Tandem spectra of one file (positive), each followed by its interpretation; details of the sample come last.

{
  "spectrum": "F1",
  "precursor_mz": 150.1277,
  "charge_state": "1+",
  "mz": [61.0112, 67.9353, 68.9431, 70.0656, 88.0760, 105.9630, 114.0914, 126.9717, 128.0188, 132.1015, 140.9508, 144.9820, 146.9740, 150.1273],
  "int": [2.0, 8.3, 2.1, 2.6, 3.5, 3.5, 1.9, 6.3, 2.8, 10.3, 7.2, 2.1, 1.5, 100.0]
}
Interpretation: Low-mass fragments fit 70.0656 C4H8N+. Often a marker: 70.0656 (proline immonium); isomers are possible. No formula scored well. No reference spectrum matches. Eluted at 3.2 min.

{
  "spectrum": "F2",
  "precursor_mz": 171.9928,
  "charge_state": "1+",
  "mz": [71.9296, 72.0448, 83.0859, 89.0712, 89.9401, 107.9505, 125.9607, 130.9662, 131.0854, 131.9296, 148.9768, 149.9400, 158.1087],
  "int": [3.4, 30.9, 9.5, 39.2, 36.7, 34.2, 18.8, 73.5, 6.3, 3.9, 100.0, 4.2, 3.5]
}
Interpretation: Reads as inorganic or metal-containing ion. Confidence 0.80. Eluted at 3.3 min.

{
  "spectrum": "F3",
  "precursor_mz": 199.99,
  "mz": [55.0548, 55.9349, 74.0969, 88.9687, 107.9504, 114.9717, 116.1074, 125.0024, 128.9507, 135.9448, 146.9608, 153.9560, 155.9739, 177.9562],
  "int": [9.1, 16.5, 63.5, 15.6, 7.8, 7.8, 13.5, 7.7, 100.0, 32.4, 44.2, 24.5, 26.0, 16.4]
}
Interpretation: Reads as iron adduct ion (FeC4H13O3Cl+). Confidence 0.94. Eluted at 3.1 min.

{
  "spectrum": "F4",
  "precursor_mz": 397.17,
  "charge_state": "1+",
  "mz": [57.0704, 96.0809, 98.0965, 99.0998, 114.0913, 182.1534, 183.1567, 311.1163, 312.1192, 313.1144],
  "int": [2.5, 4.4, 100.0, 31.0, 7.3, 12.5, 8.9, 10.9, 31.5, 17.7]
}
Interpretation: Low-mass fragments fit 114.0913 C6H12NO+, 98.0965 C6H12N+. No formula scored well. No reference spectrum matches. Eluted at 3.2 min.

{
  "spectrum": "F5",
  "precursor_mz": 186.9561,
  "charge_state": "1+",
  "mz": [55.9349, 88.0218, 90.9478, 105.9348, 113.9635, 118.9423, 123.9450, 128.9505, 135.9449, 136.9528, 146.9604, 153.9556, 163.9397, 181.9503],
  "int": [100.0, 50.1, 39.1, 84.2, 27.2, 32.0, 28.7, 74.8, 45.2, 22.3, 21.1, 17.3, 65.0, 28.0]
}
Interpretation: Reads as inorganic or metal-containing ion. Confidence 0.80. Eluted at 3.1 min.

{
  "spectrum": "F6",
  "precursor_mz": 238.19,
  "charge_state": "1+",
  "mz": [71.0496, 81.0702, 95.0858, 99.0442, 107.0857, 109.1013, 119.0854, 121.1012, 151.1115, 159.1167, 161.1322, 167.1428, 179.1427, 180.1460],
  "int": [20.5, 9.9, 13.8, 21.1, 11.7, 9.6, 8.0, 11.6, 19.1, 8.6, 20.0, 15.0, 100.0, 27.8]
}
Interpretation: Low-mass fragments fit 167.1428 C11H19O+, 161.1322 C12H17+, 151.1115 C10H15O+, 119.0854 C9H11+, 109.1013 C8H13+, 107.0857 C8H11+, 95.0858 C7H11+, 81.0702 C6H9+, 71.0496 C4H7O+. No formula scored well. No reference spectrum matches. Eluted at 3.1 min.

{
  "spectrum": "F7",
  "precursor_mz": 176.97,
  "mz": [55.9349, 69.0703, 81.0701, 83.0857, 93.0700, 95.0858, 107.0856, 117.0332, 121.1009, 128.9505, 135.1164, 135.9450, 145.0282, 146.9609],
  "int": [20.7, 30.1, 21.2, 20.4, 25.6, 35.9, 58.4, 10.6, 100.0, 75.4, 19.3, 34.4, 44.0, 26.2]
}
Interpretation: Reads as inorganic or metal-containing ion. This scan alone may not settle the call. Confidence 0.78. Eluted at 3.2 min.

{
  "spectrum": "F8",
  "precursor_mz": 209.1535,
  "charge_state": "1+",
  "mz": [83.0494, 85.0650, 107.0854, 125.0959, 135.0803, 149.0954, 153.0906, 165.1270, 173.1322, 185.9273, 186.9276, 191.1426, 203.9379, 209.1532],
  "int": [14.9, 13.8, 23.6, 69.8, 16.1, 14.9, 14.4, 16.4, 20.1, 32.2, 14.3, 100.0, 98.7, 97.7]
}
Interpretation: Low-mass fragments fit 165.1270 C11H17O+, 135.0803 C9H11O+, 125.0959 C8H13O+, 107.0854 C8H11+, 85.0650 C5H9O+, 83.0494 C5H7O+. No formula scored well. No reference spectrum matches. Eluted at 3.1 min.

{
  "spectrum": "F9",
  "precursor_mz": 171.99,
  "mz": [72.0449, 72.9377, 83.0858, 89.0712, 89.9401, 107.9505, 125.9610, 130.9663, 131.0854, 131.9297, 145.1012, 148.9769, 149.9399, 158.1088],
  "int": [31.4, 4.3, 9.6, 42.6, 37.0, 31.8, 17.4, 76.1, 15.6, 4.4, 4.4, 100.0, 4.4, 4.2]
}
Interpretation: Reads as inorganic or metal-containing ion. Confidence 0.80. Eluted at 3.0 min.

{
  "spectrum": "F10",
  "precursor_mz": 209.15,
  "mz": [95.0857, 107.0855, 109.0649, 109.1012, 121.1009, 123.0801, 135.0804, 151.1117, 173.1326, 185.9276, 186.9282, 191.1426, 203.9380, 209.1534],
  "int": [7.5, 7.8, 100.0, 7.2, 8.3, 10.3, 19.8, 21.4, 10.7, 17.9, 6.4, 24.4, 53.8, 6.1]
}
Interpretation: No formula scored well. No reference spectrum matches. Eluted at 3.0 min.

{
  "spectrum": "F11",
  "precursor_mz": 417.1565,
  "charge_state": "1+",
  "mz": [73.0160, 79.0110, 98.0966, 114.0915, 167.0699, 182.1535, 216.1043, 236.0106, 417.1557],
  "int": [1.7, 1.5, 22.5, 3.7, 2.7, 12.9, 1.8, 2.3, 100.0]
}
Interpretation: Low-mass fragments fit 114.0915 C6H12NO+, 98.0966 C6H12N+. No formula scored well. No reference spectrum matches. Eluted at 3.2 min.

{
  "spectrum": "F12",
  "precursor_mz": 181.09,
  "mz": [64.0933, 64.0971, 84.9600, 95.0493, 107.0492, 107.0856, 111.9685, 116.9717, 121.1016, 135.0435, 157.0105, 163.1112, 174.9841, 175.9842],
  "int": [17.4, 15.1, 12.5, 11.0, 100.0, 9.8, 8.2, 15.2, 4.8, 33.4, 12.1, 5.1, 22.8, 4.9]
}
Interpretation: No formula scored well. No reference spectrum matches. Eluted at 3.2 min.

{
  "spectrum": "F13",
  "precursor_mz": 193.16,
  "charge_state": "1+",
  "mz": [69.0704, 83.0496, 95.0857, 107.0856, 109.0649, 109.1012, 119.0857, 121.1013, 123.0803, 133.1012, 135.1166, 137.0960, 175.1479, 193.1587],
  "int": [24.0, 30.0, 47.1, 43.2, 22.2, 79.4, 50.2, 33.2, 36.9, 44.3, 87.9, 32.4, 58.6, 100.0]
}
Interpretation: Low-mass fragments fit 137.0960 C9H13O+, 135.1166 C10H15+, 133.1012 C10H13+, 123.0803 C8H11O+, 119.0857 C9H11+, 109.1012 C8H13+, 109.0649 C7H9O+, 107.0856 C8H11+, 95.0857 C7H11+, 83.0496 C5H7O+, 69.0704 C5H9+. No formula scored well. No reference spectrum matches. Eluted at 3.0 min.

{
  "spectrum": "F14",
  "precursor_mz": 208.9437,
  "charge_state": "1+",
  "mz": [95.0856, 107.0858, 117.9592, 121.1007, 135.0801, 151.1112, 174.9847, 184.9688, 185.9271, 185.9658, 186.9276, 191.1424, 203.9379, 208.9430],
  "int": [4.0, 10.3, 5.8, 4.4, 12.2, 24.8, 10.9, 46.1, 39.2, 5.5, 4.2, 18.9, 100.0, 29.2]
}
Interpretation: Reads as inorganic or metal-containing ion. Confidence 0.80. Eluted at 3.1 min.

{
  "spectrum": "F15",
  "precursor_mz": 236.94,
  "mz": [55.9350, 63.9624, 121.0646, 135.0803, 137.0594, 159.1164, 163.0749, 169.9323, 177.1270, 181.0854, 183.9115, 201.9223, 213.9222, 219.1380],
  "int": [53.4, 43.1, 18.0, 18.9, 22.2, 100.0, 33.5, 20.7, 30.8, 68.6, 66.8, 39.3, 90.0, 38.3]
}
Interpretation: Reads as iron adduct ion (FeC9H6O2Cl+). This scan alone may not settle the call. Confidence 0.78. Eluted at 3.0 min.

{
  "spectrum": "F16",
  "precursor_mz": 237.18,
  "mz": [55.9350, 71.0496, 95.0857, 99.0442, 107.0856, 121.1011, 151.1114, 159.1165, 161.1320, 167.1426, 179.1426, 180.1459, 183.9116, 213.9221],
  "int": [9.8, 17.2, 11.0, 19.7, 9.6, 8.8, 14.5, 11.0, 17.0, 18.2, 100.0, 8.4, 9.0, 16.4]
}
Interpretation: No formula scored well. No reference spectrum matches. Eluted at 3.0 min.

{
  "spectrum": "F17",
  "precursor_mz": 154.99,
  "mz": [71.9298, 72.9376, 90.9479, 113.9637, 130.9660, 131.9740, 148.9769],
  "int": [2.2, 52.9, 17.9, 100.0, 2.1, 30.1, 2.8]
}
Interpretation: Reads as inorganic or metal-containing ion. Confidence 0.80. Eluted at 3.0 min.

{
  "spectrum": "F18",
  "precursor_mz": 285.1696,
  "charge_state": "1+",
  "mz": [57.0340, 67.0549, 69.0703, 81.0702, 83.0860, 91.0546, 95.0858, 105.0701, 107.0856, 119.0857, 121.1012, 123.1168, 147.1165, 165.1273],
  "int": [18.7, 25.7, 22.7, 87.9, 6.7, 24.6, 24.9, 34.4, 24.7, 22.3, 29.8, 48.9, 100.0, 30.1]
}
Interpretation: Low-mass fragments fit 165.1273 C11H17O+, 147.1165 C11H15+, 123.1168 C9H15+, 119.0857 C9H11+, 107.0856 C8H11+, 105.0701 C8H9+, 95.0858 C7H11+, 91.0546 C7H7+, 83.0860 C6H11+, 81.0702 C6H9+, 69.0703 C5H9+, 57.0340 C3H5O+. Often a marker: 91.0546 (benzyl or tropylium); isomers are possible. No formula scored well. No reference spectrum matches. Eluted at 3.3 min.

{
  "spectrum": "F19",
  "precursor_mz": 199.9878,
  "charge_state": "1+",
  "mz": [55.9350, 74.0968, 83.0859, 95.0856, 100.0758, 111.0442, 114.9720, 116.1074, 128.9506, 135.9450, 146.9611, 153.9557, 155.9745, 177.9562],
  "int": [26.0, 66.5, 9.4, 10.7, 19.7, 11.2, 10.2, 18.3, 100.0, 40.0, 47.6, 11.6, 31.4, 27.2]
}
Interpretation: Reads as iron adduct ion (FeC5H8N2O3+). Confidence 0.96. Eluted at 3.0 min.

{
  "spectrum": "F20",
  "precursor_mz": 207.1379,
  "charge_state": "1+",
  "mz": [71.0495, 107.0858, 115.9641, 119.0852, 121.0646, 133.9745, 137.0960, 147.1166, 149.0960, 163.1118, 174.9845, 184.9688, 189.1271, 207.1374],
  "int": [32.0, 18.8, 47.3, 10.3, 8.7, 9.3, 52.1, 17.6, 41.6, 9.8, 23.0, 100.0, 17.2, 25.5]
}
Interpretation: Low-mass fragments fit 163.1118 C11H15O+, 149.0960 C10H13O+, 147.1166 C11H15+, 137.0960 C9H13O+, 121.0646 C8H9O+, 119.0852 C9H11+, 107.0858 C8H11+, 71.0495 C4H7O+. No formula scored well. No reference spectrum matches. Eluted at 3.0 min.

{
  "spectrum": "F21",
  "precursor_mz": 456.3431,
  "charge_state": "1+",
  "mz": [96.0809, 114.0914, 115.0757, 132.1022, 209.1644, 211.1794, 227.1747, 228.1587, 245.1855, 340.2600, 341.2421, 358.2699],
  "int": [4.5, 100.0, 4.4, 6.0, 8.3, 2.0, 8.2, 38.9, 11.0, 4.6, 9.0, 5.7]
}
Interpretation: Low-mass fragments fit 132.1022 C6H14NO2+, 114.0914 C6H12NO+. No formula scored well. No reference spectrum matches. Eluted at 3.0 min.

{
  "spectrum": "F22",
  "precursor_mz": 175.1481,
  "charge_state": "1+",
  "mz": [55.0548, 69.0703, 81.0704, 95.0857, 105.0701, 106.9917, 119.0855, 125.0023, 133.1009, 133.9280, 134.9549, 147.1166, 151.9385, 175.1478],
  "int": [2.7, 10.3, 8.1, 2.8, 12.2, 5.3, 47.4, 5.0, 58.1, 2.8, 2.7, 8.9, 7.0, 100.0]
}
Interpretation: Low-mass fragments fit 147.1166 C11H15+, 133.1009 C10H13+, 119.0855 C9H11+, 105.0701 C8H9+, 81.0704 C6H9+, 69.0703 C5H9+. No formula scored well. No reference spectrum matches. Eluted at 3.0 min.

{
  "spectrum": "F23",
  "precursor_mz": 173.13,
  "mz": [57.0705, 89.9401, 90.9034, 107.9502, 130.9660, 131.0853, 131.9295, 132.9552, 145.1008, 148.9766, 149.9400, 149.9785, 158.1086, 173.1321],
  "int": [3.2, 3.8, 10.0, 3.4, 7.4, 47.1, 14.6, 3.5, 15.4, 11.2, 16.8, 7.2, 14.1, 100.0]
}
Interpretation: No formula scored well. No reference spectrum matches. Eluted at 3.3 min.

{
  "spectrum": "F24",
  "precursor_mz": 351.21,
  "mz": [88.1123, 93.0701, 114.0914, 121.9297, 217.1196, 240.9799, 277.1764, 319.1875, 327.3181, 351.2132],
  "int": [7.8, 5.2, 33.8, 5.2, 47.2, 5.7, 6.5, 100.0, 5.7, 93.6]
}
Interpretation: Low-mass fragments fit 114.0914 C6H12NO+, 93.0701 C7H9+, 88.1123 C5H14N+. No formula scored well. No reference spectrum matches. Eluted at 3.3 min.

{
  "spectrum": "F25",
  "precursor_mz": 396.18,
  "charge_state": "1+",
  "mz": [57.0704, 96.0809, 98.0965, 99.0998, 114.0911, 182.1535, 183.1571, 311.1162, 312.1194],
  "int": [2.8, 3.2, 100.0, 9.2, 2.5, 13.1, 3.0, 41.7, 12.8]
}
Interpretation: Low-mass fragments fit 98.0965 C6H12N+. No formula scored well. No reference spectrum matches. Eluted at 3.2 min.

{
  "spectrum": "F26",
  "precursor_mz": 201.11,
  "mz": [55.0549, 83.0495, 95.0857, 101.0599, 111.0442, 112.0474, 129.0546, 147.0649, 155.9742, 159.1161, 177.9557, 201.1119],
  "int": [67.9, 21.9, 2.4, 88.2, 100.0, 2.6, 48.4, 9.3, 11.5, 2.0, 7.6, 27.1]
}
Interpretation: The ion at 101.0599 would be the monomer if this is a proton-bound dimer. Low-mass fragments fit 129.0546 C6H9O3+. No formula scored well. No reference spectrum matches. Eluted at 2.9 min.

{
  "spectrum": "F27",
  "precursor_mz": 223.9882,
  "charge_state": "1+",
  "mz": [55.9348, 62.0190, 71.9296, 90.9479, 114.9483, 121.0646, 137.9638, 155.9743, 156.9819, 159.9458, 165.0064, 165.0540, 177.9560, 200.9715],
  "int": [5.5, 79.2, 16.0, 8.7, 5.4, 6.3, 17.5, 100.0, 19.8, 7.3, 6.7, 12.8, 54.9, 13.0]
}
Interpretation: Reads as inorganic or metal-containing ion. Confidence 0.80. Eluted at 3.2 min.

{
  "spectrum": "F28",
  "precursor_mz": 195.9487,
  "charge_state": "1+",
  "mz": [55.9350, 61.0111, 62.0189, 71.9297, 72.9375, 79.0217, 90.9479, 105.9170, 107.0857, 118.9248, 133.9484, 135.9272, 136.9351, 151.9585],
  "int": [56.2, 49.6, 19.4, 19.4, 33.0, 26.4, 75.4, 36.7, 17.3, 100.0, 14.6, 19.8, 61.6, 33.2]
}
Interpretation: Reads as inorganic or metal-containing ion. Confidence 0.80. Eluted at 3.1 min.

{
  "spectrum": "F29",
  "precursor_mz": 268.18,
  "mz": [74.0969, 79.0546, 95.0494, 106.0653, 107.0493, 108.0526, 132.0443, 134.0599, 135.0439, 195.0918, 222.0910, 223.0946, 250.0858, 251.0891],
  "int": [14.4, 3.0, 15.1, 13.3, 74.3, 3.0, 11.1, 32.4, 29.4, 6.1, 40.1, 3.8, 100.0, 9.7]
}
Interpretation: Low-mass fragments fit 106.0653 C7H8N+, 74.0969 C4H12N+. No formula scored well. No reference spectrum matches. Eluted at 3.0 min.

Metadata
Organism: Euphorbiaceae
Instrument: Q-Exactive Plus
Preparation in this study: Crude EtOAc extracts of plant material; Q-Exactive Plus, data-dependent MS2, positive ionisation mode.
Setting: New Caledonia
Material: plant crude extract
Extract: ethyl acetate
Method: Q-Exactive Plus, ddMS2, positive mode
Title: New Caledonian Euphorbiaceae part1
